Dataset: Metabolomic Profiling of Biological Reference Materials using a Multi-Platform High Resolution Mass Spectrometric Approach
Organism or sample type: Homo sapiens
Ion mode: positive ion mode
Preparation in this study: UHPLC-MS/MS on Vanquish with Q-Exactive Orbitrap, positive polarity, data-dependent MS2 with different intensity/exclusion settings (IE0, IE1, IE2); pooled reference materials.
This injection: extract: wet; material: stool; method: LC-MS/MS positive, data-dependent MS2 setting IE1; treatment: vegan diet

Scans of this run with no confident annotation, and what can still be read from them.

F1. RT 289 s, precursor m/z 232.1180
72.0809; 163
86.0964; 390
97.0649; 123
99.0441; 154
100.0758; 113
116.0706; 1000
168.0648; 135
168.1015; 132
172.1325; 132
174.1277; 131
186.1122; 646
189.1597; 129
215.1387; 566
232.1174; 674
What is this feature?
Likely formula C10H17NO5 ([M+H]+, ion C10H18NO5+).
Assigned peaks: 72.0809 C4H10N+ | 86.0964 C5H12N+ | 97.0649 C6H9O+ | 99.0441 C5H7O2+ | 100.0758 C5H10NO+ | 116.0706 C5H10NO2+ | 168.0648 C8H10NO3+ loss of C2H8O2 | 168.1015 C9H14NO2+ loss of CH2O2 + H2O | 186.1122 C9H16NO3+ loss of CH2O2 | 232.1174 precursor
Structure candidates for C10H17NO5 [M+H]+, most likely first: 0.10 aminoadipic-acid-C4:0, CCCC(=O)NC(CCCC(=O)O)C(=O)O | 0.90 something else

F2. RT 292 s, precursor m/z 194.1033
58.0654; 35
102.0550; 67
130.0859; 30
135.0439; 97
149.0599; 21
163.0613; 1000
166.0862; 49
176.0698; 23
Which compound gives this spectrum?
Likely formula C8H11N5O ([M+H]+, ion C8H12N5O+).
Assigned peaks: 163.0613 C7H7N4O+ loss of CH5N
Structure candidates for C8H11N5O [M+H]+, most likely first: 0.20 CNCc1c[nH]c2nc(N)[nH]c(=O)c12 | 0.03 N-6-methyl mucronatine, CNc1nc(OC)n(C)c2ncnc1-2 | 0.77 something else

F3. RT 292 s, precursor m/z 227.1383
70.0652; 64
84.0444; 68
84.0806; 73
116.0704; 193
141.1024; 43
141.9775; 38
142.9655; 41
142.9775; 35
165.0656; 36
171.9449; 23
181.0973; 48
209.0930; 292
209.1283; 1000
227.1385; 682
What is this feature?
Likely formula C11H18N2O3 ([M+H]+, ion C11H19N2O3+).
Assigned peaks: 70.0652 C4H8N+ | 84.0444 C4H6NO+ | 84.0806 C5H10N+ | 116.0704 C5H10NO2+ | 141.1024 C7H13N2O+ loss of C4H6O2 | 181.0973 C9H13N2O2+ loss of C2H6O | 209.1283 C11H17N2O2+ loss of H2O | 227.1385 precursor

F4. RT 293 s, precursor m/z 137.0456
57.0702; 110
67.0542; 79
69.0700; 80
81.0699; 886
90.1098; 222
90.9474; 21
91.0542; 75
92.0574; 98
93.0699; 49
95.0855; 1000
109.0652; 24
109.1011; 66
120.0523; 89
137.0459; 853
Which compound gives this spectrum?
Likely formula C5H4N4O ([M+H]+, ion C5H5N4O+). Some main peaks are unassigned, so the spectrum may be mixed.

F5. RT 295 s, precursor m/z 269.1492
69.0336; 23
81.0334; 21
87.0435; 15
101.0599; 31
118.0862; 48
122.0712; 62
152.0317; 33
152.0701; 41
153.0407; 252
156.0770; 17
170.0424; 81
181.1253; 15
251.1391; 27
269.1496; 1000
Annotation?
Precursor loses H2O to 251.1391. By mass alone: 122.0712 C6H8N3+, 118.0862 C5H12NO2+, 101.0599 C5H9O2+, 87.0435 C4H7O2+, 81.0334 C5H5O+, 69.0336 C4H5O+.

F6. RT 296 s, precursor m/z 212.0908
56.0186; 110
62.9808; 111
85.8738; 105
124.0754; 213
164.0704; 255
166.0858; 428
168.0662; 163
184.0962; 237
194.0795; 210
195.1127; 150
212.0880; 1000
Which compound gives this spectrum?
Precursor loses H2O to 194.0795, CO to 184.0962, CH2O2 to 166.0858. Candidate ion formulas, none certain: C10H14NO4+ (48% of fragment height). If right, neutral C10H13NO4, [M+H]+. Assuming C10H14NO4+: fragment formulas: 184.0962 C9H14NO3+, 168.0662 C8H10NO3+, 166.0858 C9H12NO2+, 164.0704 C9H10NO2+, 124.0754 C7H10NO+.

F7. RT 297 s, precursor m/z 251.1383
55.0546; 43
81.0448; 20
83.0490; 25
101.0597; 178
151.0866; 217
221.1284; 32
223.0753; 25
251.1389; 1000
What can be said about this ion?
Best ion formula, uncertain: C13H19N2O3+. Another ion of the same compound would help confirm this.
Assigned peaks: 55.0546 C4H7+ | 81.0448 C4H5N2+ | 83.0490 C5H7O+ | 101.0597 C5H9O2+ | 151.0866 C8H11N2O+ | 221.1284 C12H17N2O2+ loss of CH2O | 251.1389 precursor

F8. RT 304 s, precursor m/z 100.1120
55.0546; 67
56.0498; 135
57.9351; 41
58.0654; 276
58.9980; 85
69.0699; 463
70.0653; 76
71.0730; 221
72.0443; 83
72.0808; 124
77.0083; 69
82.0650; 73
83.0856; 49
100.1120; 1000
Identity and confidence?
Likely formula C6H13N ([M+H]+, ion C6H14N+).
Assigned peaks: 55.0546 C4H7+ loss of C2H7N | 56.0498 C3H6N+ loss of C3H8 | 58.0654 C3H8N+ loss of C3H6 | 69.0699 C5H9+ loss of CH5N | 70.0653 C4H8N+ loss of C2H6 | 72.0808 C4H10N+ loss of C2H4 | 83.0856 C6H11+ loss of NH3 | 100.1120 precursor

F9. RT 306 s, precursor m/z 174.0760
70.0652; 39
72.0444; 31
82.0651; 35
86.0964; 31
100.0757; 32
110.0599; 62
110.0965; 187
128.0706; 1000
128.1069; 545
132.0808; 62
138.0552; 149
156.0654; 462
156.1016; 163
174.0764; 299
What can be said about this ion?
Likely formula C7H11NO4 ([M+H]+, ion C7H12NO4+).
Assigned peaks: 110.0599 C6H8NO+ loss of CH2O2 + H2O | 128.0706 C6H10NO2+ loss of CH2O2 | 138.0552 C7H8NO2+ loss of 2 H2O | 156.0654 C7H10NO3+ loss of H2O | 174.0764 precursor

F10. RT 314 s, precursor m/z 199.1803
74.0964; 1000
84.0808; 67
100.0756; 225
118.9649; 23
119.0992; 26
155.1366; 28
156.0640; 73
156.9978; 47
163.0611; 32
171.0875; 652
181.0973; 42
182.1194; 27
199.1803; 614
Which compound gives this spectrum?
Likely formula C11H22N2O ([M+H]+, ion C11H23N2O+). This scan alone may not settle the call.
Assigned peaks: 74.0964 C4H12N+ | 84.0808 C5H10N+ | 100.0756 C5H10NO+ loss of C6H13N | 199.1803 precursor
Structure candidates for C11H22N2O [M+H]+, most likely first: 0.18 3-cyclohexyl-1,1-diethylurea, CCN(CC)C(=O)NC1CCCCC1 | 0.82 something else

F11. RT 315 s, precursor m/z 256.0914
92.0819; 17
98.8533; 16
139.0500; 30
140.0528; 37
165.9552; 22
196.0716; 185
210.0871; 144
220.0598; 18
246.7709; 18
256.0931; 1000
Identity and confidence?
Best ion formula, uncertain: C10H14N3O5+. This scan alone may not settle the call.
Assigned peaks: 139.0500 C6H7N2O2+ | 196.0716 C8H10N3O3+ loss of C2H4O2 | 210.0871 C9H12N3O3+ loss of CH2O2 | 256.0931 precursor

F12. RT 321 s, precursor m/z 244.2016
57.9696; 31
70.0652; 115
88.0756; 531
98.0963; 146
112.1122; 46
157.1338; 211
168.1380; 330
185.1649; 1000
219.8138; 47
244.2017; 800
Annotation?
Likely formula C12H25N3O2 ([M+H]+, ion C12H26N3O2+).
Assigned peaks: 70.0652 C4H8N+ | 88.0756 C4H10NO+ | 98.0963 C6H12N+ | 112.1122 C7H14N+ | 157.1338 C8H17N2O+ loss of C4H9NO | 168.1380 C10H18NO+ loss of C2H8N2O | 185.1649 C10H21N2O+ loss of C2H5NO | 244.2017 precursor

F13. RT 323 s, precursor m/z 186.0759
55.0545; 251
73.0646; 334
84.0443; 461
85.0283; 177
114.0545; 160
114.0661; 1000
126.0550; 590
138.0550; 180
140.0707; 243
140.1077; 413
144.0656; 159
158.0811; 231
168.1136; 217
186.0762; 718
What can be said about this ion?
The ion is C8H12NO4+.
Assigned peaks: 55.0545 C4H7+ | 73.0646 C4H9O+ | 84.0443 C4H6NO+ | 85.0283 C4H5O2+ | 114.0545 C5H8NO2+ loss of C3H4O2 | 126.0550 C6H8NO2+ loss of C2H4O2 | 138.0550 C7H8NO2+ loss of CH4O2 | 140.0707 C7H10NO2+ loss of CH2O2 | 144.0656 C6H10NO3+ loss of C2H2O | 158.0811 C7H12NO3+ loss of CO | 186.0762 precursor

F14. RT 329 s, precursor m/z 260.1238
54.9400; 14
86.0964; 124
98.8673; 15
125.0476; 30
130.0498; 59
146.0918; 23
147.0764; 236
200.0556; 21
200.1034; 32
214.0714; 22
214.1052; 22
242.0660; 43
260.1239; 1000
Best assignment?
Likely formula C10H17N3O5 ([M+H]+, ion C10H18N3O5+).
Assigned peaks: 86.0964 C5H12N+ | 125.0476 C6H7NO2+• | 130.0498 C5H8NO3+ | 146.0918 C5H12N3O2+ | 147.0764 C5H11N2O3+ | 200.0556 C8H10NO5+ loss of C2H8N2 | 200.1034 C8H14N3O3+ loss of C2H4O2 | 214.0714 C9H12NO5+ loss of CH6N2 | 260.1239 precursor
Structure candidates for C10H17N3O5 [M+H]+, most likely first: 0.13 CC(=O)NC(C)C(=O)NC(CCC(N)=O)C(=O)O | 0.10 Hydroxyprolyl-Glutamine, NC(=O)CCC(NC(=O)C1CC(O)CN1)C(=O)O | 0.77 something else

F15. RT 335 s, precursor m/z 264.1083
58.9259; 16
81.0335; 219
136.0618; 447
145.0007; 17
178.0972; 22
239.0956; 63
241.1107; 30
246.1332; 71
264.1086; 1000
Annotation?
Likely formula C11H13N5O3 ([M+H]+, ion C11H14N5O3+).
Assigned peaks: 81.0335 C5H5O+ | 136.0618 C5H6N5+ | 178.0972 C9H12N3O+ loss of C2H2N2O2 | 264.1086 precursor
Structure candidates for C11H13N5O3 [M+H]+, most likely first: 0.44 Neplanocin A, Nc1ncnc2c1ncn2C1C=C(CO)C(O)C1O | 0.56 something else
